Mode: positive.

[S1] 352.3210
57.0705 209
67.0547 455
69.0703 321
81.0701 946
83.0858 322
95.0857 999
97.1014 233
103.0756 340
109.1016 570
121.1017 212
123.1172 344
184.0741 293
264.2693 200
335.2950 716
Likely formula C22H38O2 ([M+NH4]+, ion C22H42NO2+). Retention 5.6 min.
Peak assignments: 57.0705 C4H9+; 67.0547 C5H7+; 69.0703 C5H9+; 81.0701 C6H9+; 83.0858 C6H11+; 95.0857 C7H11+; 97.1014 C7H13+; 103.0756 C5H11O2+; 109.1016 C8H13+; 121.1017 C9H13+; 123.1172 C9H15+; 264.2693 C18H34N+ (loss of C4H8O2); 335.2950 C22H39O2+ (loss of NH3)

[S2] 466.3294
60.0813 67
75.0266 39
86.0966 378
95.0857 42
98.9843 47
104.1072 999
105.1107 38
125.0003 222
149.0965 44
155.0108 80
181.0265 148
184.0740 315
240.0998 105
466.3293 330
Candidate ion formulas, none certain: C23H49NO6P+ (score 0.59, explains 91%). The first would be C23H48NO6P as [M+H]+. Assuming C23H49NO6P+: main product ions: 240.0998 C8H19NO5P+, 184.0740 C5H15NO4P+, 181.0265 C5H10O5P+, 155.0108 C3H8O5P+, 149.0965 C10H13O+, 125.0003 C2H6O4P+, 104.1072 C5H14NO+, 98.9843 H4O4P+, 95.0857 C7H11+, 86.0966 C5H12N+, 60.0813 C3H10N+. Retention 5.1 min.

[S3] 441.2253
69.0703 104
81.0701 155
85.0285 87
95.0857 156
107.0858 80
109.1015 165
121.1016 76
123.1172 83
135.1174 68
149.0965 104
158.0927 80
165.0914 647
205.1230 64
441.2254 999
Likely formula C24H34O6 ([M+Na]+, ion C24H34NaO6+). Likely class: Prenol lipids. This ion alone may not settle the call. Retention 5.3 min.
Peak assignments: 69.0703 C5H9+; 81.0701 C6H9+; 85.0285 C4H5O2+; 95.0857 C7H11+; 107.0858 C8H11+; 109.1015 C8H13+; 121.1016 C9H13+; 123.1172 C9H15+; 135.1174 C10H15+; 149.0965 C10H13O+; 165.0914 C10H13O2+; 205.1230 C13H17O2+; 441.2254 C24H34NaO6+ precursor

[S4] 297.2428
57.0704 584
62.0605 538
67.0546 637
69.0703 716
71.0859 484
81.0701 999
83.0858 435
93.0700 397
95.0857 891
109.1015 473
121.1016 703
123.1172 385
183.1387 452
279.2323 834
Probably FA 18:2;O, C18H32O3, as [M+H]+. Retention 5.4 min.
Peak assignments: 57.0704 C4H9+; 67.0546 C5H7+; 69.0703 C5H9+; 71.0859 C5H11+; 81.0701 C6H9+; 83.0858 C6H11+; 93.0700 C7H9+; 95.0857 C7H11+; 109.1015 C8H13+; 121.1016 C9H13+; 123.1172 C9H15+; 183.1387 C11H19O2+; 279.2323 C18H31O2+ (loss of H2O)

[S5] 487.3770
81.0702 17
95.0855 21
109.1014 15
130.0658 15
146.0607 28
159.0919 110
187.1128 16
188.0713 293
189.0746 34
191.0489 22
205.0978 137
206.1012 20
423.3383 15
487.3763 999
Fragments with one fitting formula: 159.0919 C10H11N2+, 130.0658 C9H8N+, 109.1014 C8H13+, 95.0855 C7H11+, 81.0702 C6H9+. Possible markers: 159.0919 (tryptophan immonium). Retention 5.4 min.

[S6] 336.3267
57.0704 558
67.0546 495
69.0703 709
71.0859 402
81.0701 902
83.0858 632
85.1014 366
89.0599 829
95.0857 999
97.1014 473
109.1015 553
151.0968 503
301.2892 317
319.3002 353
Best ion formula, uncertain: C22H42NO+. Retention 5.5 min.
Peak assignments: 57.0704 C4H9+; 67.0546 C5H7+; 69.0703 C5H9+; 71.0859 C5H11+; 81.0701 C6H9+; 83.0858 C6H11+; 85.1014 C6H13+; 95.0857 C7H11+; 97.1014 C7H13+; 109.1015 C8H13+; 301.2892 C22H37+ (loss of H2O + NH3); 319.3002 C22H39O+ (loss of NH3)

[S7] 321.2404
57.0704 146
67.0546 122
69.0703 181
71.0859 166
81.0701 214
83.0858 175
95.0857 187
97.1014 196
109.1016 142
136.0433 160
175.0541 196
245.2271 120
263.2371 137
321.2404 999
Likely formula C18H34O3 ([M+Na]+, ion C18H34NaO3+). This ion alone may not settle the call. Retention 5.5 min.
Peak assignments: 57.0704 C4H9+; 67.0546 C5H7+; 69.0703 C5H9+; 71.0859 C5H11+; 81.0701 C6H9+; 83.0858 C6H11+; 95.0857 C7H11+; 97.1014 C7H13+; 109.1016 C8H13+; 245.2271 C18H29+ (loss of H5NaO3); 263.2371 C18H31O+ (loss of H3NaO2); 321.2404 C18H34NaO3+ precursor

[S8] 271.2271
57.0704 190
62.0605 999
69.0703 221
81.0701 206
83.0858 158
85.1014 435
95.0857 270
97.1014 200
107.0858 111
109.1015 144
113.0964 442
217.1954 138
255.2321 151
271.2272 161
Likely formula C16H30O3 ([M+H]+, ion C16H31O3+). Retention 5.2 min.
Peak assignments: 57.0704 C4H9+; 69.0703 C5H9+; 81.0701 C6H9+; 83.0858 C6H11+; 85.1014 C6H13+; 95.0857 C7H11+; 97.1014 C7H13+; 107.0858 C8H11+; 109.1015 C8H13+; 113.0964 C7H13O+; 217.1954 C16H25+ (loss of 3 H2O); 271.2272 C16H31O3+ precursor
Ranked candidates for C16H30O3 [M+H]+: 10-keto palmitic acid, CCCCCCC(=O)CCCCCCCCC(=O)O 0.30; not listed 0.70

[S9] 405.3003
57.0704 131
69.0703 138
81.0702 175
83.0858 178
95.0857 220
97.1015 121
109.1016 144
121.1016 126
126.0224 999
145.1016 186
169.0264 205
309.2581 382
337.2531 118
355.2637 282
Ion formula C25H41O4+; adduct and structure open. Likely class: Steroids and steroid derivatives. Retention 5.2 min.
Peak assignments: 57.0704 C4H9+; 69.0703 C5H9+; 81.0702 C6H9+; 83.0858 C6H11+; 95.0857 C7H11+; 97.1015 C7H13+; 109.1016 C8H13+; 121.1016 C9H13+; 145.1016 C11H13+; 309.2581 C23H33+ (loss of C2H8O4); 337.2531 C24H33O+ (loss of CH8O3); 355.2637 C24H35O2+ (loss of CH6O2)

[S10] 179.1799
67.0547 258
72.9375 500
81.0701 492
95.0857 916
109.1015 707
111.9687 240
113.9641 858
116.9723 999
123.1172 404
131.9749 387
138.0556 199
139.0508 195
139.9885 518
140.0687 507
Best ion formula, uncertain: C13H23+. This ion alone may not settle the call. Much of the strong signal is not assigned to this ion. Retention 5.2 min.

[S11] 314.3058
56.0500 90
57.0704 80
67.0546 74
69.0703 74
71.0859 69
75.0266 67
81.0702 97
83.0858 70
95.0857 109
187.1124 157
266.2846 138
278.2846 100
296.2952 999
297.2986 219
Probably SPB 19:1;O2, C19H39NO2, as [M+H]+. Retention 5.1 min.
Peak assignments: 56.0500 C3H6N+; 57.0704 C4H9+; 67.0546 C5H7+; 69.0703 C5H9+; 71.0859 C5H11+; 81.0702 C6H9+; 83.0858 C6H11+; 95.0857 C7H11+; 266.2846 C18H36N+ (loss of CH4O2); 278.2846 C19H36N+ (loss of 2 H2O); 296.2952 C19H38NO+ (loss of H2O)

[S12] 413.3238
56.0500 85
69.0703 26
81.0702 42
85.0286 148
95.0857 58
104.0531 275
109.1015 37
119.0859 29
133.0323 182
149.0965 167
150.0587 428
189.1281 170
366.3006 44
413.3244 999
Ion formula C22H46NaO5+; adduct and structure open. This ion alone may not settle the call. Retention 5.7 min.

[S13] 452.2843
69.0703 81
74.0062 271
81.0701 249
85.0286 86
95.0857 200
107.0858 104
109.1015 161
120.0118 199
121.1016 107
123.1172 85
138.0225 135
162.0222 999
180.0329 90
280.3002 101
Tentatively CC(=O)NC(CS(=O)CC=C(C)CCC=C(C)CCC=C(C)CCC=C(C)C)C(=O)O (C25H41NO4S, [M+H]+). Retention 5.3 min.
Peak assignments: 69.0703 C5H9+; 74.0062 C2H4NS+; 81.0701 C6H9+; 85.0286 C4H5O2+; 95.0857 C7H11+; 107.0858 C8H11+; 109.1015 C8H13+; 120.0118 C3H6NO2S+; 121.1016 C9H13+; 123.1172 C9H15+; 138.0225 C3H8NO3S+; 162.0222 C5H8NO3S+; 180.0329 C5H10NO4S+; 280.3002 C19H38N+
Ranked candidates for C25H41NO4S [M+H]+: CC(=O)NC(CS(=O)CC=C(C)CCC=C(C)CCC=C(C)CCC=C(C)C)C(=O)O 0.52; not listed 0.48

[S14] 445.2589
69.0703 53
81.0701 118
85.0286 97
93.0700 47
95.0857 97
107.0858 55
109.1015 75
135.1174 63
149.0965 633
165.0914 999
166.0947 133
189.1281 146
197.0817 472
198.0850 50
Best ion formula, uncertain: C26H37O6+. Retention 5.4 min.
Peak assignments: 69.0703 C5H9+; 81.0701 C6H9+; 85.0286 C4H5O2+; 93.0700 C7H9+; 95.0857 C7H11+; 107.0858 C8H11+; 109.1015 C8H13+; 135.1174 C10H15+; 149.0965 C10H13O+; 165.0914 C10H13O2+; 189.1281 C13H17O+; 197.0817 C10H13O4+

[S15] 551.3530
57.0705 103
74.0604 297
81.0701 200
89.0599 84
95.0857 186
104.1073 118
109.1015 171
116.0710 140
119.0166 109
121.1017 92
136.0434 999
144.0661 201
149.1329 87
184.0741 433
Fragments with one fitting formula: 149.1329 C11H17+, 144.0661 C6H10NO3+, 121.1017 C9H13+, 116.0710 C5H10NO2+, 109.1015 C8H13+, 104.1073 C5H14NO+, 95.0857 C7H11+, 89.0599 C4H9O2+, 81.0701 C6H9+, 74.0604 C3H8NO+, 57.0705 C4H9+. Candidate ion formulas, none certain: C30H51N2O5S+ (score 0.19, explains 100%). Retention 5.6 min.

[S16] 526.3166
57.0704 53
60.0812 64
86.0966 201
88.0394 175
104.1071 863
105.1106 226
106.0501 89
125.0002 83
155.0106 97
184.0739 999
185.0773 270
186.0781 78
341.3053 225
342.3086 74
A weak lead: LPS 18:0, C24H48NO9P, [M+H]+. Retention 5.4 min.
Peak assignments: 57.0704 C4H9+; 60.0812 C3H10N+; 86.0966 C5H12N+; 88.0394 C3H6NO2+; 104.1071 C5H14NO+; 106.0501 C3H8NO3+; 125.0002 C2H6O4P+; 155.0106 C3H8O5P+; 184.0739 C5H15NO4P+; 341.3053 C21H41O3+

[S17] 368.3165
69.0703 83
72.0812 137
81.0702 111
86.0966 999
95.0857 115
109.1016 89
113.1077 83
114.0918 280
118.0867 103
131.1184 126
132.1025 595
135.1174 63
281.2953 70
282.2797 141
Probably FA 16:1 amide of leucine, C22H41NO3, as [M+H]+. Retention 5.6 min.
Peak assignments: 69.0703 C5H9+; 72.0812 C4H10N+; 81.0702 C6H9+; 86.0966 C5H12N+; 95.0857 C7H11+; 109.1016 C8H13+; 114.0918 C6H12NO+; 118.0867 C5H12NO2+; 132.1025 C6H14NO2+; 135.1174 C10H15+; 282.2797 C18H36NO+ (loss of C4H6O2)

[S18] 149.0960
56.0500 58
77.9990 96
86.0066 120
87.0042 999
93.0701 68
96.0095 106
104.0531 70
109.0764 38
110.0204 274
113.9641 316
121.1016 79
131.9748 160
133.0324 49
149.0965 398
Ion formula C10H13O+; adduct and structure open. May be an in-source fragment. Much of the strong signal is not assigned to this ion. Retention 5.1 min.

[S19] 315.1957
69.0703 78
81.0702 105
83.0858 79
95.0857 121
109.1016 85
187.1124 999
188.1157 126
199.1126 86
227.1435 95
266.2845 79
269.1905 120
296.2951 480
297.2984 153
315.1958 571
[M+H]+ of C20H26O3; probably CC(C)c1ccc2c(c1)C(=O)CC1C(C)(C(=O)O)CCCC21C or a near isomer. Retention 5.1 min.
Peak assignments: 69.0703 C5H9+; 81.0702 C6H9+; 83.0858 C6H11+; 95.0857 C7H11+; 109.1016 C8H13+; 187.1124 C13H15O+; 199.1126 C14H15O+; 227.1435 C16H19O+ (loss of C4H8O2); 269.1905 C19H25O+ (loss of CH2O2); 315.1958 C20H27O3+ precursor
Ranked candidates for C20H26O3 [M+H]+: CC(C)c1ccc2c(c1)C(=O)CC1C(C)(C(=O)O)CCCC21C 0.47; not listed 0.53

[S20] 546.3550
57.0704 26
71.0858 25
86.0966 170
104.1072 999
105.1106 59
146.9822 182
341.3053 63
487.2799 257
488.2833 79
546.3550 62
Likely formula C26H54NO7P ([M+Na]+, ion C26H54NNaO7P+). Retention 5.4 min.
Peak assignments: 86.0966 C5H12N+; 104.1072 C5H14NO+; 146.9822 C2H5NaO4P+; 341.3053 C21H41O3+; 487.2799 C23H45NaO7P+ (loss of C3H9N); 546.3550 C26H54NNaO7P+ precursor

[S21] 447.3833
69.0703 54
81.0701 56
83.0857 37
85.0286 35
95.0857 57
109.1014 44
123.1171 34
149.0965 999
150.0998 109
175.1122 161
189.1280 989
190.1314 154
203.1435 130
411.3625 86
Likely formula C29H50O3 ([M+H]+, ion C29H51O3+). Likely class: Prenol lipids. Retention 5.2 min.
Peak assignments: 69.0703 C5H9+; 81.0701 C6H9+; 95.0857 C7H11+; 109.1014 C8H13+; 149.0965 C10H13O+; 175.1122 C12H15O+; 189.1280 C13H17O+; 203.1435 C14H19O+; 411.3625 C29H47O+ (loss of 2 H2O)
Ranked candidates for C29H50O3 [M+H]+: Tocopherylquinone, CC1=C(C)C(=O)C(CCC(C)(O)CCCC(C)CCCC(C)CCCC(C)C)=C(C)C1=O 0.30; Cc1c(C)c2c(c(C)c1O)CCC(C)(CCCC(C)CCCC(C)CCCC(C)(C)O)O2 0.08; Cc1c(C)c2c(c(C)c1O)CCC(C)(CCCC(C)CCCC(C)CCC(O)C(C)C)O2 0.03; Cc1cc(C)c2c(c1C)OC(C)(CCCC(C)CCCC(C)(O)CCCC(C)(C)O)CC2 (in silico) 0.03; not listed 0.56

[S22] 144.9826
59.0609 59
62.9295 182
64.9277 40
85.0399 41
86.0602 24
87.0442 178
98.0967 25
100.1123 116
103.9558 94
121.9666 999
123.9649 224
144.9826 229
Likely inorganic or metal-containing ion. Retention 5.6 min.

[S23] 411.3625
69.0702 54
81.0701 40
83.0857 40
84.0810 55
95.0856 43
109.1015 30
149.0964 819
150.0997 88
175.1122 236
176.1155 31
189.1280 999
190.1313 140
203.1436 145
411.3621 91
Tentatively CC(C)=CCCC(C)CCCC(C)=CCCC1(C)CCc2cc(C)c(C)c(C)c2O1 or a related isomer (C29H46O, [M+H]+). Retention 5.1 min.
Peak assignments: 69.0702 C5H9+; 95.0856 C7H11+; 149.0964 C10H13O+; 175.1122 C12H15O+; 189.1280 C13H17O+; 203.1436 C14H19O+; 411.3621 C29H47O+ precursor
Ranked candidates: CC(C)=CCCC(C)CCCC(C)=CCCC1(C)CCc2cc(C)c(C)c(C)c2O1 as [M+H]+ 0.09; CC(C)=CCCC(C)CCCC(C)CCCC1(C)CCc2c(C)c(O)c(C)c(C)c2O1 as [M+H-H2O]+ 0.06; CC(C)=CCCC(C)CCCC(C)=CCCC1(C)CCc2c(C)cc(C)c(C)c2O1 as [M+H]+ (in silico) 0.03; not listed 0.82

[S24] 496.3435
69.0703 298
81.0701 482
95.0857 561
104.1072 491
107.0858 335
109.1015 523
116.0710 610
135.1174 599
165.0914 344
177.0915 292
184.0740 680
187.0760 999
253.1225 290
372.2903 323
Candidate ion formulas, none certain: C31H46NO4+ (score 0.71, explains 100%). The first would be C31H45NO4 as [M+H]+. Assuming C31H46NO4+: assigned ions: 372.2903 C24H38NO2+, 253.1225 C17H17O2+, 187.0760 C12H11O2+, 177.0915 C11H13O2+, 165.0914 C10H13O2+, 135.1174 C10H15+, 116.0710 C5H10NO2+, 109.1015 C8H13+, 107.0858 C8H11+, 104.1072 C5H14NO+, 95.0857 C7H11+, 81.0701 C6H9+, 69.0703 C5H9+. Retention 5.7 min.

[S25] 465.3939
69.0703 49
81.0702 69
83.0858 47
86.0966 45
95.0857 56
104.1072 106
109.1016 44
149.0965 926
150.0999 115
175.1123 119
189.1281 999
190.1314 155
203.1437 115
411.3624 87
Likely formula C29H52O4 ([M+H]+, ion C29H53O4+). Retention 5.1 min.
Peak assignments: 69.0703 C5H9+; 81.0702 C6H9+; 83.0858 C6H11+; 95.0857 C7H11+; 109.1016 C8H13+; 149.0965 C10H13O+; 175.1123 C12H15O+; 189.1281 C13H17O+; 203.1437 C14H19O+; 411.3624 C29H47O+ (loss of 3 H2O)

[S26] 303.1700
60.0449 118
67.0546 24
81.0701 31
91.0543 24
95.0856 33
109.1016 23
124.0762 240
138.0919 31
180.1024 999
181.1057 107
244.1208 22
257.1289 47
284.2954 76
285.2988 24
Best ion formula, uncertain: C17H23N2O3+. Retention 5.4 min.
Peak assignments: 60.0449 C2H6NO+; 124.0762 C7H10NO+; 180.1024 C10H14NO2+; 257.1289 C15H17N2O2+ (loss of C2H6O)

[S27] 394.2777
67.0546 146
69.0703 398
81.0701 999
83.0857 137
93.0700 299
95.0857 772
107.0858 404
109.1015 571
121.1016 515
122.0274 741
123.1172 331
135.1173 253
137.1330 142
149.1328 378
Tentatively S-geranylgeranyl-cysteine, CC(C)=CCCC(C)=CCCC(C)=CCCC(C)=CCSCC(N)C(=O)O (C23H39NO2S, [M+H]+). Retention 5.2 min.
Peak assignments: 67.0546 C5H7+; 69.0703 C5H9+; 81.0701 C6H9+; 83.0857 C6H11+; 93.0700 C7H9+; 95.0857 C7H11+; 107.0858 C8H11+; 109.1015 C8H13+; 121.1016 C9H13+; 122.0274 C3H8NO2S+; 123.1172 C9H15+; 135.1173 C10H15+; 137.1330 C10H17+; 149.1328 C11H17+
Ranked candidates for C23H39NO2S [M+H]+: S-geranylgeranyl-cysteine, CC(C)=CCCC(C)=CCCC(C)=CCCC(C)=CCSCC(N)C(=O)O 0.59; CC(C)=CCCC(C)=CCC(C=C(C)CCC=C(C)C)SCC(N)C(=O)O 0.06; CC(C)=CCCC(C)=CCCC(C)=CCCC(C)=CCNC(CS)C(=O)O 0.05; CC(C)=CCCC(C)=CCCC(C)=CCCC(C)=CCOC(=O)C(N)CS 0.03; not listed 0.27

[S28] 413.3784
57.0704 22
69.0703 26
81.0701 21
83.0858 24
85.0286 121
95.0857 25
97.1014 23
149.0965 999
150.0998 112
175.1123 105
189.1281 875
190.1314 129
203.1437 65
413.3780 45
Best ion formula, uncertain: C29H49O+. Retention 5.6 min.
Peak assignments: 149.0965 C10H13O+; 175.1123 C12H15O+; 189.1281 C13H17O+; 203.1437 C14H19O+; 413.3780 C29H49O+ precursor

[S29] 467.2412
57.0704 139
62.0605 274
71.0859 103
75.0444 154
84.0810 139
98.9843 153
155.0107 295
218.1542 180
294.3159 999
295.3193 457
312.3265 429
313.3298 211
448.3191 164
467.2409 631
Fragments with one fitting formula: 84.0810 C5H10N+, 75.0444 C3H7O2+, 71.0859 C5H11+, 62.0605 C2H8NO+, 57.0704 C4H9+. Retention 5.4 min.

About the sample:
Organism or sample type: Mus musculus
Mass spectrometer: Q Exactive
Preparation in this study: Fecal extracts analysed by untargeted LC-MS/MS on a Q Exactive; raw data converted to mzXML and processed with GNPS and MZmine feature detection.
Study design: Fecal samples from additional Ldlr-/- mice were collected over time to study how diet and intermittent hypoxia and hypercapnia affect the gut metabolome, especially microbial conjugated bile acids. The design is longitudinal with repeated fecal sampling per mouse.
Sample: material: feces
Study: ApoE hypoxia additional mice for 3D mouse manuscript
